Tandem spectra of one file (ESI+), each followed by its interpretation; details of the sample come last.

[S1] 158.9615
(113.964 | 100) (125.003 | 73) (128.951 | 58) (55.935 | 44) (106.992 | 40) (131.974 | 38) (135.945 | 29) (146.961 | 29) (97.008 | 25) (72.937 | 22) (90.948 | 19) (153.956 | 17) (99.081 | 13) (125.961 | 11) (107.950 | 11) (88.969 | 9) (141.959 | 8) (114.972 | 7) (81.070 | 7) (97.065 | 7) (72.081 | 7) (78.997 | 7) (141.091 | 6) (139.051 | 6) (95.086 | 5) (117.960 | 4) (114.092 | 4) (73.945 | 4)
Likely inorganic or metal-containing ion. RT 1.0 min.

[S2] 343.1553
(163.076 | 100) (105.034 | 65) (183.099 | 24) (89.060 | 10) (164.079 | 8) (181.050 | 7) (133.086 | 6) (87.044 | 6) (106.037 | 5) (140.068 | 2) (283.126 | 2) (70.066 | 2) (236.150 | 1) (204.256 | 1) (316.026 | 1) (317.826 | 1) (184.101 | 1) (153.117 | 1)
Tentatively Di(propylene glycol) dibenzoate, CC(COCC(C)OC(=O)c1ccccc1)OC(=O)c1ccccc1 (C20H22O5, [M+H]+). RT 1.0 min.
Candidates for C20H22O5 [M+H]+, with the chance of each: Di(propylene glycol) dibenzoate, CC(COCC(C)OC(=O)c1ccccc1)OC(=O)c1ccccc1, p=59% | 2-(2-benzoyloxypropoxy)propyl benzoate, CC(COC(=O)c1ccccc1)OCC(C)OC(=O)c1ccccc1, p=11% | 3-(3-benzoyloxypropoxy)propyl benzoate, O=C(OCCCOCCCOC(=O)c1ccccc1)c1ccccc1, p=10% | 2-(1-benzoyloxypropan-2-yloxy)propyl benzoate, CC(COC(=O)c1ccccc1)OC(C)COC(=O)c1ccccc1, p=9% | not listed, p=11%

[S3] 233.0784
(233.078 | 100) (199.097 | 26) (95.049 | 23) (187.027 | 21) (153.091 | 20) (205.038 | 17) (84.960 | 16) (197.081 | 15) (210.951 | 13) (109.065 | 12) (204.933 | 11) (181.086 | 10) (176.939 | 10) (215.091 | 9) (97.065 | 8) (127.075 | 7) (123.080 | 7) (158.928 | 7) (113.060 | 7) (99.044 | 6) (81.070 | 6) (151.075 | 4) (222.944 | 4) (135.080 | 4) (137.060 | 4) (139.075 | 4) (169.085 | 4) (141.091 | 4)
Best ion formula, uncertain: C11H14NaO4+. This scan alone may not settle the call. RT 1.0 min.

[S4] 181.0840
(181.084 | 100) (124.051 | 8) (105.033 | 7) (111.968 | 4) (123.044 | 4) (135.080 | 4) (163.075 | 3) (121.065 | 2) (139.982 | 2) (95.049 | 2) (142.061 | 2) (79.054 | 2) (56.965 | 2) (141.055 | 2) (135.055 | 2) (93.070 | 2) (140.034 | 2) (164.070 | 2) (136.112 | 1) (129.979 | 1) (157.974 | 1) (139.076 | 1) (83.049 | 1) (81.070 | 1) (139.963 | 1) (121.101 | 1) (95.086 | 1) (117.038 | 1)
Best ion formula, uncertain: C8H14NaO3+. This scan alone may not settle the call. RT 1.1 min.

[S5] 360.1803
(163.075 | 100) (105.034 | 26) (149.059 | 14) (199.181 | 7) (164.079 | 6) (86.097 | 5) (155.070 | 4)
Tentatively Di(propylene glycol) dibenzoate, CC(COCC(C)OC(=O)c1ccccc1)OC(=O)c1ccccc1 (C20H22O5, [M+NH4]+). RT 1.1 min.
Candidates for C20H22O5 [M+NH4]+, with the chance of each: Di(propylene glycol) dibenzoate, CC(COCC(C)OC(=O)c1ccccc1)OC(=O)c1ccccc1, p=62% | 2-(2-benzoyloxypropoxy)propyl benzoate, CC(COC(=O)c1ccccc1)OCC(C)OC(=O)c1ccccc1, p=14% | 2-(1-benzoyloxypropan-2-yloxy)propyl benzoate, CC(COC(=O)c1ccccc1)OC(C)COC(=O)c1ccccc1, p=6% | 3-(3-benzoyloxypropoxy)propyl benzoate, O=C(OCCCOCCCOC(=O)c1ccccc1)c1ccccc1, p=4% | not listed, p=14%

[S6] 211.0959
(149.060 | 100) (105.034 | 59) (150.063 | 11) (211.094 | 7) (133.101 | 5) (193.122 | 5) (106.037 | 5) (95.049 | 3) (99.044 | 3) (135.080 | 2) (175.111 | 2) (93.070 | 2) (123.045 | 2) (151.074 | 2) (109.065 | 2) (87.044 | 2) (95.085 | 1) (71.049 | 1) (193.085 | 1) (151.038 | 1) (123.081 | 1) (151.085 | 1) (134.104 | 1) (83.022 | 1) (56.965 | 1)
Tentatively 2-(2-Hydroxyethoxy)ethyl benzoate, O=C(OCCOCCO)c1ccccc1 or a related isomer (C11H14O4, [M+H]+). Class: Benzene and substituted derivatives. RT 1.1 min.
Candidates for C11H14O4 [M+H]+, with the chance of each: 2-(2-Hydroxyethoxy)ethyl benzoate, O=C(OCCOCCO)c1ccccc1, p=44% | not listed, p=56%

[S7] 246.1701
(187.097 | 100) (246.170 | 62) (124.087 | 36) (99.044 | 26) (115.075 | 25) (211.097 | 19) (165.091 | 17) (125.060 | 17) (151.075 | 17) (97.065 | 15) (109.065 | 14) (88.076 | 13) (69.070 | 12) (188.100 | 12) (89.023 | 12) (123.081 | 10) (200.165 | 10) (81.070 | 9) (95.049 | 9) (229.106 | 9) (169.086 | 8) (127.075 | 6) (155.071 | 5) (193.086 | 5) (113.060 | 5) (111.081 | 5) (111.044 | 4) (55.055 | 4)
Losses from the precursor: C3H9N to 187.097. C12H24NO4+; most likely C12H24NO4 as [M]+. No structure assigned. RT 1.2 min.
Candidates for C12H24NO4 [M]+, with the chance of each: 2-(6-carboxyhexanoyloxy)ethyl-trimethylazanium, C[N+](C)(C)CCOC(=O)CCCCCC(=O)O (in silico), p=12% | not listed, p=88%

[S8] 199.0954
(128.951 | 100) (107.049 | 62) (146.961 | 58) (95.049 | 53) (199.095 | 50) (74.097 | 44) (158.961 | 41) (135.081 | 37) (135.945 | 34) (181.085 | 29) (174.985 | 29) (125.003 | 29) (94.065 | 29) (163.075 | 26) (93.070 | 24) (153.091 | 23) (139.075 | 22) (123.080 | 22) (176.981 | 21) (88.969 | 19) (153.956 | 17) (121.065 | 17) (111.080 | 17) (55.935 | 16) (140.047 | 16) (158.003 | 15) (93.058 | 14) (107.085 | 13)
Losses from the precursor: H2O to 181.085, 2 H2O to 163.075, CH2O2 to 153.091, CH2O2 + H2O to 135.081. Fragments with one fitting formula: 107.085 C8H11+, 94.065 C6H8N+, 93.070 C7H9+. RT 1.2 min.

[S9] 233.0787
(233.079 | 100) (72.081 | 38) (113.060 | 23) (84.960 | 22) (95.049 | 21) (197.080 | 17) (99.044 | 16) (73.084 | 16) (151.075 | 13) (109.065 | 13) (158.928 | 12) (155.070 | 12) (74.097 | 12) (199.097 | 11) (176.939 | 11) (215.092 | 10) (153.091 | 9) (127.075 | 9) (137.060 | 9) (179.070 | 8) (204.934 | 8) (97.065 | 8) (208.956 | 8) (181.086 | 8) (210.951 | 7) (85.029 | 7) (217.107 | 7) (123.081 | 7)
Best ion formula, uncertain: C11H14NaO4+. This scan alone may not settle the call. RT 1.2 min.

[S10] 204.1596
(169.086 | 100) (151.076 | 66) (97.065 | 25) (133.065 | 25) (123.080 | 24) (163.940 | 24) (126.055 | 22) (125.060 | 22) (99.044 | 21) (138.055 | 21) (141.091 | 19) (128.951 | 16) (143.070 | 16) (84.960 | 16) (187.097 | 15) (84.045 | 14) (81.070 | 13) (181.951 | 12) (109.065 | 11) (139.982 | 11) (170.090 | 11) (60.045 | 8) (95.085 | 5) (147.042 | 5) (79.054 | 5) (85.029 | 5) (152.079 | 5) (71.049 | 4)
Best ion formula, uncertain: C10H22NO3+. Much of the strong signal is not assigned to this ion. RT 1.3 min.

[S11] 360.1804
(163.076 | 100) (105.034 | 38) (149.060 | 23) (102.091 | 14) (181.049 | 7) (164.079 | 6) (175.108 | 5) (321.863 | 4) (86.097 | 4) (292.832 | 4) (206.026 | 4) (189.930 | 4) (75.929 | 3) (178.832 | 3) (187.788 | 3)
Tentatively Di(propylene glycol) dibenzoate, CC(COCC(C)OC(=O)c1ccccc1)OC(=O)c1ccccc1 (C20H22O5, [M+NH4]+). Class: Benzene and substituted derivatives. RT 1.3 min.
Candidates for C20H22O5 [M+NH4]+, with the chance of each: Di(propylene glycol) dibenzoate, CC(COCC(C)OC(=O)c1ccccc1)OC(=O)c1ccccc1, p=60% | 2-(2-benzoyloxypropoxy)propyl benzoate, CC(COC(=O)c1ccccc1)OCC(C)OC(=O)c1ccccc1, p=14% | 2-(1-benzoyloxypropan-2-yloxy)propyl benzoate, CC(COC(=O)c1ccccc1)OC(C)COC(=O)c1ccccc1, p=6% | 3-(3-benzoyloxypropoxy)propyl benzoate, O=C(OCCCOCCCOC(=O)c1ccccc1)c1ccccc1, p=4% | not listed, p=16%

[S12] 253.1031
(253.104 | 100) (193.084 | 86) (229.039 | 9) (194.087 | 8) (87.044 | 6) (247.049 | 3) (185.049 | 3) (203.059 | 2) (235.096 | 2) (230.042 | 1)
Losses from the precursor: C2H4O2 to 193.084. C11H18NaO5+; most likely C11H18O5 as [M+Na]+. No structure assigned. This scan alone may not settle the call. RT 1.3 min.

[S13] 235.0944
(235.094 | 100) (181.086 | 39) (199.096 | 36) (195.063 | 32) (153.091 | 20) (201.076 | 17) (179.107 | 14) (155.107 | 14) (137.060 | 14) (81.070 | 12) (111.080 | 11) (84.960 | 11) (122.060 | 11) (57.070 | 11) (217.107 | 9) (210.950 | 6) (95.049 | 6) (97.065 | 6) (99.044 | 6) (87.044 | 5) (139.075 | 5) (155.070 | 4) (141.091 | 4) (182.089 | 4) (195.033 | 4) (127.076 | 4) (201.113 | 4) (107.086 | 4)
C11H16NaO4+; most likely C11H16O4 as [M+Na]+. No structure assigned. This scan alone may not settle the call. RT 1.4 min.

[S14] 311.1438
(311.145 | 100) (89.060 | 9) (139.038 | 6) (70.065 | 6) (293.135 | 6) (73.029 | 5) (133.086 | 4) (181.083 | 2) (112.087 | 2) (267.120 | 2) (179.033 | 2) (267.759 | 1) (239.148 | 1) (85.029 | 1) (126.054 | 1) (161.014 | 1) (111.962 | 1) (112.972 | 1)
Losses from the precursor: H2O to 293.135. Fragments with one fitting formula: 89.060 C4H9O2+, 85.029 C4H5O2+, 73.029 C3H5O2+, 70.065 C4H8N+. Possible markers: 89.060 (polyethylene glycol unit), 70.065 (proline immonium). RT 1.4 min.

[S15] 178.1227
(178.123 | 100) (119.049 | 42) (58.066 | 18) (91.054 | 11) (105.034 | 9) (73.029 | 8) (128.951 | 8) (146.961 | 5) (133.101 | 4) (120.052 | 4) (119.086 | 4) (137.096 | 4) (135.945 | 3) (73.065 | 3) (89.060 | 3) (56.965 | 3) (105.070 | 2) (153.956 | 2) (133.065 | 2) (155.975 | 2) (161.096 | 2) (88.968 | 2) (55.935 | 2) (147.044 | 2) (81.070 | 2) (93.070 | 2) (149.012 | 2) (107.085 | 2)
Losses from the precursor: CH3NO to 133.101, C3H9N to 119.049. C11H16NO+; most likely C11H16NO as [M]+. No structure assigned. RT 1.5 min.
Candidates for C11H16NO [M]+, with the chance of each: trimethyl(phenacyl)azanium, C[N+](C)(C)CC(=O)c1ccccc1, p=51% | not listed, p=49%

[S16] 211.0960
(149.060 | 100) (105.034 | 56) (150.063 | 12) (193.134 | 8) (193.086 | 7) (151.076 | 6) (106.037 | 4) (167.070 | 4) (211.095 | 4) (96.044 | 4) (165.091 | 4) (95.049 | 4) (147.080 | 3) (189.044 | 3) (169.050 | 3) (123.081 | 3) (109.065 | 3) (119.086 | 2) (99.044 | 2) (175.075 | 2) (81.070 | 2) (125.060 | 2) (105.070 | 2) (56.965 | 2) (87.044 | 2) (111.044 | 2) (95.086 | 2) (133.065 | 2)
Tentatively 2-(2-Hydroxyethoxy)ethyl benzoate, O=C(OCCOCCO)c1ccccc1 or a related isomer (C11H14O4, [M+H]+). RT 1.5 min.
Candidates for C11H14O4 [M+H]+, with the chance of each: 2-(2-Hydroxyethoxy)ethyl benzoate, O=C(OCCOCCO)c1ccccc1, p=43% | not listed, p=57%

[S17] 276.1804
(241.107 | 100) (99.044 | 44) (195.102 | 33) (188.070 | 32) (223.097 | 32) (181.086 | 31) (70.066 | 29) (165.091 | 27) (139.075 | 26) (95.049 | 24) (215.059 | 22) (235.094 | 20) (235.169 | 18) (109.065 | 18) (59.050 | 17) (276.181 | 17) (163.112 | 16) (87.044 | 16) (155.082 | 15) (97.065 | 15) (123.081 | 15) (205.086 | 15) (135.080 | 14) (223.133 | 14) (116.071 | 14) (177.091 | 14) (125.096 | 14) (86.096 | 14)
C13H26NO5+; most likely C13H25NO5 as [M+H]+. No structure assigned. This scan alone may not settle the call. RT 1.6 min.
Candidates for C13H25NO5 [M+H]+, with the chance of each: CCCCOCC(=O)OC(CC(=O)[O-])C[N+](C)(C)C (in silico), p=16% | not listed, p=84%

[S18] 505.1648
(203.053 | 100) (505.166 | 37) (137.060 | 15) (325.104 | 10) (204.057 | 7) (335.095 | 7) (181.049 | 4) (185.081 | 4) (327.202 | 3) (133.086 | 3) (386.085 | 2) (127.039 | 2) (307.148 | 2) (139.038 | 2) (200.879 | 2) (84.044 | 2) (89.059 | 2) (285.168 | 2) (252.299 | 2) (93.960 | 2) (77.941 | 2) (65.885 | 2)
Losses from the precursor: C6H12O6 to 325.104. Tentatively Hovetrichoside A, COc1cc(C(CO)C(OC2OC(CO)C(O)C(O)C2O)c2ccc(O)c(OC)c2)ccc1O or a related isomer (C23H30O11, [M+Na]+). Class: Stilbenes. RT 1.6 min.
Candidates for C23H30O11 [M+Na]+, with the chance of each: Hovetrichoside A, COc1cc(C(CO)C(OC2OC(CO)C(O)C(O)C2O)c2ccc(O)c(OC)c2)ccc1O, p=60% | not listed, p=40%

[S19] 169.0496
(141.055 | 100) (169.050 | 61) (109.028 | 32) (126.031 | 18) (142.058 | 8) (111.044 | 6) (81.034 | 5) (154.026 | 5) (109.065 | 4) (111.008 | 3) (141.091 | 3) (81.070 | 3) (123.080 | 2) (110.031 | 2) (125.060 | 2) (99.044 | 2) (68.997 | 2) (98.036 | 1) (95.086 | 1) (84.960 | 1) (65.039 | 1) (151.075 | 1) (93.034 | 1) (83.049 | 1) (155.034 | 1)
Losses from the precursor: CO to 141.055, C2H4O2 to 109.028. C8H9O4+; most likely C8H8O4 as [M+H]+. No structure assigned. RT 1.7 min.
Candidates for C8H8O4 [M+H]+, with the chance of each: 2,6-Dimethoxyquinone, COC1=CC(=O)C=C(OC)C1=O, p=30% | 2,5-Dimethoxy-1,4-benzoquinone, COC1=CC(=O)C(OC)=CC1=O, p=17% | 4,5-dimethoxycyclohexa-3,5-diene-1,2-dione, COC1=CC(=O)C(=O)C=C1OC, p=9% | 3,5-dimethoxycyclohexa-3,5-diene-1,2-dione, COC1=CC(=O)C(=O)C(OC)=C1, p=5% | not listed, p=39%

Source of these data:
Organism: Homo sapiens
Mass spectrometer: Q Exactive
Study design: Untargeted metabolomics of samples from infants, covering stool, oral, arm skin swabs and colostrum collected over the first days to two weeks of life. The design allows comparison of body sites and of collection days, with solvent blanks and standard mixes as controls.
Material: oral cavity swab
Time: day 5
Method: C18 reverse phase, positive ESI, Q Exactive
Extract: ethanol-water (9:1)
Tags: SEED, untargeted metabolomics, fecal
